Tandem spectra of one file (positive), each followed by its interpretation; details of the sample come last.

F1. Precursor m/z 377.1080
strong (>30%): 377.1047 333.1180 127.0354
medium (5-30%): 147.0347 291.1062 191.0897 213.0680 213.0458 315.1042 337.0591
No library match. Formula: undetermined. Neutral losses: CO2 to 333.1180, C3H2O3 to 291.1062. tR 67 s.

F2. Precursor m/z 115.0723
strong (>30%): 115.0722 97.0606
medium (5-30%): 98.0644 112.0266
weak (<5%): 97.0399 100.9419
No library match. Formula: undetermined. Neutral losses: H2O to 97.0606. tR 76 s.

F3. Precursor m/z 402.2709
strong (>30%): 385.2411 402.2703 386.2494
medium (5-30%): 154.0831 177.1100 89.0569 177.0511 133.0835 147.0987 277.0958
The ion is C17H40NO9+. This scan alone may not settle the call. tR 135 s.

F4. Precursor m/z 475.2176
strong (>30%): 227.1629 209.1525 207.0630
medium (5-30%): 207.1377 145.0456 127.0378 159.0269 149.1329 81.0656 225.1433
Ion formula probably C22H35O11+. tR 163 s.
Fragment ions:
  127.0378: C6H7O3+
  149.1329: C11H17+
  159.0269: C6H7O5+
  207.0630: C11H11O4+
  207.1377: C13H19O2+
  209.1525: C13H21O2+
  227.1629: C13H23O3+

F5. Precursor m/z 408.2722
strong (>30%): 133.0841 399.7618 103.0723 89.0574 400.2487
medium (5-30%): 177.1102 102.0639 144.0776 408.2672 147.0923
Ion formula probably C23H38NO5+. Another ion of the same compound would help confirm this. Much of the strong signal is not assigned to this ion. tR 199 s.

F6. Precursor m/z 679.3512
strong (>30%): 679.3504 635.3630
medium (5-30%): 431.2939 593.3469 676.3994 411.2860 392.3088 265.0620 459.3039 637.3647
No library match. Formula: undetermined. Neutral losses: CO2 to 635.3630, C3H2O3 to 593.3469. tR 259 s.

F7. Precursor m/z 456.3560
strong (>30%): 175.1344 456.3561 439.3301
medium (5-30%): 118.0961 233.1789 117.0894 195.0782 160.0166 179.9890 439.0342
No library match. Formula: undetermined. Neutral losses: NH3 to 439.3301. Fragments with one fitting formula: 118.0961 C4H12N3O+. tR 309 s.

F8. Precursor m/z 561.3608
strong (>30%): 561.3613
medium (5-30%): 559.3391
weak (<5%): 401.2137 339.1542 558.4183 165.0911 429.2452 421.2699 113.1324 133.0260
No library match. Formula: undetermined. Fragments with one fitting formula: 113.1324 C8H17+. tR 332 s.

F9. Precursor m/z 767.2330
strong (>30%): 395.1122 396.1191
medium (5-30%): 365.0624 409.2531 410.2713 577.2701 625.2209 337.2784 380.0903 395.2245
Ion formula probably C40H40NaO14+. tR 345 s.

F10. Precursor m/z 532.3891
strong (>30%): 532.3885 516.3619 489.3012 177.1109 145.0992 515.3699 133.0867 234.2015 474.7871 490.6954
Ion formula probably C28H54NO8+. This scan alone may not settle the call. tR 402 s.

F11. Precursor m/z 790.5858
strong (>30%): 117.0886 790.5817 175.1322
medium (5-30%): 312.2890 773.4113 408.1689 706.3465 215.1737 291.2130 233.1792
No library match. Formula: undetermined. tR 436 s.

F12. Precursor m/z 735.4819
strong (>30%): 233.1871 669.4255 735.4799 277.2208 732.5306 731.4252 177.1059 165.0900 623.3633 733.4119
Ion formula probably C38H71O13+. This scan alone may not settle the call. Much of the strong signal is not assigned to this ion. tR 749 s.

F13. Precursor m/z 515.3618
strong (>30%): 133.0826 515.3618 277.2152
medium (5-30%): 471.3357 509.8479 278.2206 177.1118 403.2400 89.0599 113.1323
Ion formula probably C28H51O8+. This scan alone may not settle the call. Much of the strong signal is not assigned to this ion. tR 850 s.

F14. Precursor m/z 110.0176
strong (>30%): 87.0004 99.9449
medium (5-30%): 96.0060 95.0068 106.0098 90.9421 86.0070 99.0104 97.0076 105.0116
Probably not a sample metabolite as such: magnesium adduct ion, MgC2H7O2Na+. tR 901 s.

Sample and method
Sample origin: Citrus sinensis
MS platform: maXis 4G
Extract: ethanol (100%)
Material: leaf
Project: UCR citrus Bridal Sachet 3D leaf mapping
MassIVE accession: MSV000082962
